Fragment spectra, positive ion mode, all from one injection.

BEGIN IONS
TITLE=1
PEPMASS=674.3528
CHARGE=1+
70.066 55 C4H8N+
72.081 4
130.050 6 C5H8NO3+
143.118 4 C7H15N2O+
147.077 26 C5H11N2O3+
227.103 6 C10H15N2O4+
233.129 15 C13H17N2O2+
244.130 100 C10H18N3O4+
261.123 6 C14H17N2O3+
504.246 4 C24H34N5O7+
END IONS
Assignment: Tentatively CC(N)C(=O)NC(C(=O)N1CCCC1C(=O)NC(Cc1ccc(O)cc1)C(=O)N1CCCC1C(=O)NC(CCC(N)=O)C(=O)O)C(C)C or a related isomer (C32H47N7O9, [M+H]+). Likely class: Carboxylic acids and derivatives. RT 1.2 min.
Chance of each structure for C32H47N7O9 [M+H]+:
  CC(N)C(=O)NC(C(=O)N1CCCC1C(=O)NC(Cc1ccc(O)cc1)C(=O)N1CCCC1C(=O)NC(CCC(N)=O)C(=O)O)C(C)C, p=34%
  other, p=66%

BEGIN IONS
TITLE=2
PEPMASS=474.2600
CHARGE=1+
70.066 17 C4H8N+
72.081 14 C4H10N+
86.097 100 C5H12N+
132.102 15 C6H14NO2+
133.061 49 C4H9N2O3+
183.113 18 C9H15N2O2+
201.124 43 C9H17N2O3+
211.108 9 C10H15N2O3+
229.119 36 C10H17N2O4+
246.145 35 C10H20N3O4+
END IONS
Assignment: Ion formula probably C25H36N3O6+. Another ion of the same compound would help confirm this. RT 1.2 min.

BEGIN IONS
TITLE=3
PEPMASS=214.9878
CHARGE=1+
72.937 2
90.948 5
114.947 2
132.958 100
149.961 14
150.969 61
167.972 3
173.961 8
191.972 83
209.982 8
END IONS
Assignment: Likely inorganic or metal-containing ion. RT 0.9 min.

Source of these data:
Source: Bacteroides thetaiotaomicron
Mass spectrometer: Q Exactive
Study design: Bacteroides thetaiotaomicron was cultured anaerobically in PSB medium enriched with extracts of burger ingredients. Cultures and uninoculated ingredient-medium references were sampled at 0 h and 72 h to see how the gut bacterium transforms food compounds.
Medium: PSB
Treatment: Cheese extract
Method: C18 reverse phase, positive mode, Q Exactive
Extract: C18 SPE, methanol-water (1:1)
Time: 0 h
Strain: VPI-5482
Title: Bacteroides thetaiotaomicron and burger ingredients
